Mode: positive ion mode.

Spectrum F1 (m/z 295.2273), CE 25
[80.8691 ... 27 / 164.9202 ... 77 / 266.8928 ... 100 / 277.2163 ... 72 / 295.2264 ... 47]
Tentative composition C18H31O3+. Much of the strong signal is not assigned to this ion. The spectrum may be mixed. Eluted at 21.1 min.

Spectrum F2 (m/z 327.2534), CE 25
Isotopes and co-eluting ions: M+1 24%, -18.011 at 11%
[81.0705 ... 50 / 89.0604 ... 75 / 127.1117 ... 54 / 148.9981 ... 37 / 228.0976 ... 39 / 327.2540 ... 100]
Assigned ions: 127.1117 C8H15O+, 81.0705 C6H9+. Tentative composition C19H35O4+. Eluted at 21.0 min.

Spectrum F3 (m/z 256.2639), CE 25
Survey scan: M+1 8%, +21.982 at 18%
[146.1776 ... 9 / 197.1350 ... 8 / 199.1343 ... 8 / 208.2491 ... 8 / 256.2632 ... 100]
Tentative composition C16H34NO+. Eluted at 21.0 min.

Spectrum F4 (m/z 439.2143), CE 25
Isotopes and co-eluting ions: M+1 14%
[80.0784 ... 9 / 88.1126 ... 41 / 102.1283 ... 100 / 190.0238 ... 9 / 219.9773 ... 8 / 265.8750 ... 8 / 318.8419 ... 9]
Fragments with one fitting formula: 102.1283 C6H16N+, 88.1126 C5H14N+. Eluted at 21.0 min.

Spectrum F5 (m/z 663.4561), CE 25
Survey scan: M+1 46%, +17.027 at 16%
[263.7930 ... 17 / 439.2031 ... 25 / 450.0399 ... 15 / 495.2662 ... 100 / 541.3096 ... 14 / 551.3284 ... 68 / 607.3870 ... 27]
Tentative composition C42H64O4P+. This scan alone may not settle the call. Eluted at 21.0 min.

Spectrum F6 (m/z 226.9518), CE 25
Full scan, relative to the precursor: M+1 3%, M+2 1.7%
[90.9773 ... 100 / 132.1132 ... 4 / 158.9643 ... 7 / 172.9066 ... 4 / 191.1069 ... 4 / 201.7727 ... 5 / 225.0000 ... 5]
Likely salt cluster ion: C3HO4F3Na3+. Eluted at 21.0 min.

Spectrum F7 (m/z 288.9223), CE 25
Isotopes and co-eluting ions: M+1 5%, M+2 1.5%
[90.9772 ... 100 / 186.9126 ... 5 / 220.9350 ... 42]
Likely inorganic or metal-containing ion. This scan alone may not settle the call. Eluted at 21.0 min.

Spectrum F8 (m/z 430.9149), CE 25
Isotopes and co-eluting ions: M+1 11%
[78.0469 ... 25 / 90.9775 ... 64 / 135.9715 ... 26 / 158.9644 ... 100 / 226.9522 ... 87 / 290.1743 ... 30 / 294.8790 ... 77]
Likely salt cluster ion: C6H6O12Na7+. Eluted at 21.0 min.

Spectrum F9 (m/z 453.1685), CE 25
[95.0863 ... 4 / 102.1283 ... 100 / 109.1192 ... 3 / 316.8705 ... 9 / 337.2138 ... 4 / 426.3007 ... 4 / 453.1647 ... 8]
Fragments with one fitting formula: 102.1283 C6H16N+. Candidate ion formulas, none certain: C21H29N2O7S+ (score 0.16, explains 67%). The spectrum may be mixed. Eluted at 21.0 min.

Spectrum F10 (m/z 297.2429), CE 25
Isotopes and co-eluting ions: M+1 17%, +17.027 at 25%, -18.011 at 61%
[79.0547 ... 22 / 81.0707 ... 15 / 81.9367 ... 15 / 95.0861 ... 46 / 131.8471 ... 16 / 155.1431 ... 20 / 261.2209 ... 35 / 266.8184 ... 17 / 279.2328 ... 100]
Neutral losses: H2O to 279.2328. Fragments: 279.2328 C18H31O2+, 95.0861 C7H11+. C18H33O3+; most likely C18H32O3 as [M+H]+. No structure assigned. Eluted at 21.1 min.

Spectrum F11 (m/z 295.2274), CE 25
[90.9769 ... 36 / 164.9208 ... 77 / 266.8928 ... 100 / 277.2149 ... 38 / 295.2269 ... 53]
Tentative composition C18H31O3+. This scan alone may not settle the call. Much of the strong signal is not assigned to this ion. The spectrum may be mixed. Eluted at 21.0 min.

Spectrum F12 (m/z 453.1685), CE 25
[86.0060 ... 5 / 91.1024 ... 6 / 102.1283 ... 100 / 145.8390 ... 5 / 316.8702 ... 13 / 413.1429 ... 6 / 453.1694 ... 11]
Tentative composition C24H30KO6+. This ion alone may not settle the call. Much of the strong signal is not assigned to this ion. The spectrum may be mixed. Eluted at 21.1 min.

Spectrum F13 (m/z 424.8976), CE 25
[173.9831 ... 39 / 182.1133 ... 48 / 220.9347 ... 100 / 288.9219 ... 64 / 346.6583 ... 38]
Likely inorganic or metal-containing ion. The spectrum may be mixed. Eluted at 21.2 min.

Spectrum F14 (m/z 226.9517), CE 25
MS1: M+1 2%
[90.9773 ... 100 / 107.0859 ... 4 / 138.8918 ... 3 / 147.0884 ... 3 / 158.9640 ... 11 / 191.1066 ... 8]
Likely salt cluster ion: C3HO4F3Na3+. Eluted at 21.1 min.

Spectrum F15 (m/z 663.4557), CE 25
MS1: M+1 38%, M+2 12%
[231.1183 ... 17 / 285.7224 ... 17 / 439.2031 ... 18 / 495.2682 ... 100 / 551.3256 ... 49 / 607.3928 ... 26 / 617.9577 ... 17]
Tentative composition C42H64O4P+. This scan alone may not settle the call. Eluted at 21.2 min.
Possible structures for C42H63O4P [M+H]+ (probability): Tris(2,4-di-tert-butylphenyl)phosphate, CC(C)(C)c1ccc(OP(=O)(Oc2ccc(C(C)(C)C)cc2C(C)(C)C)Oc2ccc(C(C)(C)C)cc2C(C)(C)C)c(C(C)(C)C)c1 (20%); other (80%)

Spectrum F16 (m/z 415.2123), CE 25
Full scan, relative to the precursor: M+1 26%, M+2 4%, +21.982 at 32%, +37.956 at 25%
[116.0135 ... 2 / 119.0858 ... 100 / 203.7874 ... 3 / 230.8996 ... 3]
Tentative composition C24H31O6+. This scan alone may not settle the call. Eluted at 21.1 min.
Possible structures (probability): Schizandrin, COc1cc2c(c(OC)c1OC)-c1c(cc(OC)c(OC)c1OC)CC(C)(O)C(C)C2 as [M+H-H2O]+ (12%); Dimethyldibenzylidene sorbitol, Cc1ccc(C2OC3COC(c4ccc(C)c(C)c4)OC3C(C(O)CO)O2)cc1C as [M+H]+ (6%); CCc1ccc(C2OC3COC(c4ccc(CC)cc4)OC3C(C(O)CO)O2)cc1 as [M+H]+ (4%); other (78%)

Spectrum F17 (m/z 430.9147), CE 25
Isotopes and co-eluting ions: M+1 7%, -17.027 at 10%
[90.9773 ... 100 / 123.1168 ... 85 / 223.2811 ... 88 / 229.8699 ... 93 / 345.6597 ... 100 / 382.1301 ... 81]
Likely salt cluster ion: C6H6O12Na7+. This scan alone may not settle the call. Eluted at 21.1 min.

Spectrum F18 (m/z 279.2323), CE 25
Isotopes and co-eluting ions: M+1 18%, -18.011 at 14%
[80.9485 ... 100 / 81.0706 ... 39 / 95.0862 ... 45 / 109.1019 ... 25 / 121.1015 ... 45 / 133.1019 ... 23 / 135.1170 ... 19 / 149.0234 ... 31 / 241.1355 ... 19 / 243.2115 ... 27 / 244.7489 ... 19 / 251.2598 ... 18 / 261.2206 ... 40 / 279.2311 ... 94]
Neutral losses: 2 H2O to 243.2115. Fragments with one fitting formula: 135.1170 C10H15+, 133.1019 C10H13+, 121.1015 C9H13+, 109.1019 C8H13+, 95.0862 C7H11+, 81.0706 C6H9+. Eluted at 21.1 min.

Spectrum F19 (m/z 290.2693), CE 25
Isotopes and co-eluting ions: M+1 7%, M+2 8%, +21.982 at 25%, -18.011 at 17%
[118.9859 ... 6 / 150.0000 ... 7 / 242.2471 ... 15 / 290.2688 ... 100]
Tentative composition C16H36NO3+. Eluted at 21.1 min.

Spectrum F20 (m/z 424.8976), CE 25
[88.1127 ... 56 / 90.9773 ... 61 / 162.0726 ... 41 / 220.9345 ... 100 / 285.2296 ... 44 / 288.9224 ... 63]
Likely inorganic or metal-containing ion. The spectrum may be mixed. Eluted at 21.1 min.

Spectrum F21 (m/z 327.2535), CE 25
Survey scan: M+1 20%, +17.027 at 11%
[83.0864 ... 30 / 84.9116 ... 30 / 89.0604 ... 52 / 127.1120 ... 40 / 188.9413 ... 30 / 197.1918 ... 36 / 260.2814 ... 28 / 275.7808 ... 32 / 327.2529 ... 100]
Main product ions: 197.1918 C13H25O+, 127.1120 C8H15O+, 83.0864 C6H11+. Tentative composition C19H35O4+. Eluted at 21.1 min.

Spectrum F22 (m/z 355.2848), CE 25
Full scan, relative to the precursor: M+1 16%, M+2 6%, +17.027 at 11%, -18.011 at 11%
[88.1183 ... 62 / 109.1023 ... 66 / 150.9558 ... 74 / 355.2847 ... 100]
Tentative composition C21H39O4+. Eluted at 21.0 min.

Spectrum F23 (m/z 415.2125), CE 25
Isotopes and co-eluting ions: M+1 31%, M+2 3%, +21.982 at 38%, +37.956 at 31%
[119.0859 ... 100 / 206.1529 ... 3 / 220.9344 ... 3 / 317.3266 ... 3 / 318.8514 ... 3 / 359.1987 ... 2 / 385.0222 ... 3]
Tentative composition C24H31O6+. This scan alone may not settle the call. Eluted at 21.0 min.
Possible structures (probability): Schizandrin, COc1cc2c(c(OC)c1OC)-c1c(cc(OC)c(OC)c1OC)CC(C)(O)C(C)C2 as [M+H-H2O]+ (12%); Dimethyldibenzylidene sorbitol, Cc1ccc(C2OC3COC(c4ccc(C)c(C)c4)OC3C(C(O)CO)O2)cc1C as [M+H]+ (6%); CCc1ccc(C2OC3COC(c4ccc(CC)cc4)OC3C(C(O)CO)O2)cc1 as [M+H]+ (4%); other (78%)

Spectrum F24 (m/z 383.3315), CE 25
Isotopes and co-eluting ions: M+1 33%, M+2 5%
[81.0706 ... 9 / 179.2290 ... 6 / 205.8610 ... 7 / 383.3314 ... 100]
Tentative composition C27H43O+. This scan alone may not settle the call. Eluted at 21.1 min.

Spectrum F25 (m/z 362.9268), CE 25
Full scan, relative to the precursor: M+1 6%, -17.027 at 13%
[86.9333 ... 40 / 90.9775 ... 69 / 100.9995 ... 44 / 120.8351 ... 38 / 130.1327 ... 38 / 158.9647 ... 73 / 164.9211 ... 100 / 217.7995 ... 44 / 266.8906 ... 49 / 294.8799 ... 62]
Likely inorganic or metal-containing ion. Eluted at 21.1 min.

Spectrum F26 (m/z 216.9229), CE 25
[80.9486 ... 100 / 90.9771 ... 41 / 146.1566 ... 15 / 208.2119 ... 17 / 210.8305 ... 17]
Likely inorganic or metal-containing ion. The spectrum may be mixed. Eluted at 21.1 min.

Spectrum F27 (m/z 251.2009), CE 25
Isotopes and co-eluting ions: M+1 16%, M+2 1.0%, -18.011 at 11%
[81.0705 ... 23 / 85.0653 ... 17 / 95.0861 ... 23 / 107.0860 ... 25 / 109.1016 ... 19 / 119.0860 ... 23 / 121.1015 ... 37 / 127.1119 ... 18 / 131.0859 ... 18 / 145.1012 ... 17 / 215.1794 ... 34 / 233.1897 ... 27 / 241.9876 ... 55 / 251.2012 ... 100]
Main product ions: 121.1015 C9H13+, 119.0860 C9H11+, 107.0860 C8H11+, 81.0705 C6H9+. Ion formula C16H27O2+; adduct and structure open. Eluted at 21.1 min.

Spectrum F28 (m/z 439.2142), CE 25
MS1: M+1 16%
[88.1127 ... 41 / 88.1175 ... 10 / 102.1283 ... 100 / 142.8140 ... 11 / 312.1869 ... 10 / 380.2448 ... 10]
Fragments with one fitting formula: 102.1283 C6H16N+, 88.1127 C5H14N+. Candidate ion formulas, none certain: C26H32ClN2O2+ (score 0.09, explains 67%). Eluted at 21.1 min.

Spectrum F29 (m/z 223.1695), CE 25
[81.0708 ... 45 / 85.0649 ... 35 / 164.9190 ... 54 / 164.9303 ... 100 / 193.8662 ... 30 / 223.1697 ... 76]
Tentative composition C14H23O2+. This scan alone may not settle the call. Much of the strong signal is not assigned to this ion. The spectrum may be mixed. Eluted at 21.0 min.

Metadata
Organism: Homo sapiens
Acquired on: Thermo Q Exactive Orbitrap
Material: renal cancer cells
Method: positive ion mode
Medium: DMEM with 10% fetal bovine serum
Genotype: STBD1 knockdown (shSTBD1)
Extract: methanol-chloroform lipid extraction
Strain: RCC4
Title: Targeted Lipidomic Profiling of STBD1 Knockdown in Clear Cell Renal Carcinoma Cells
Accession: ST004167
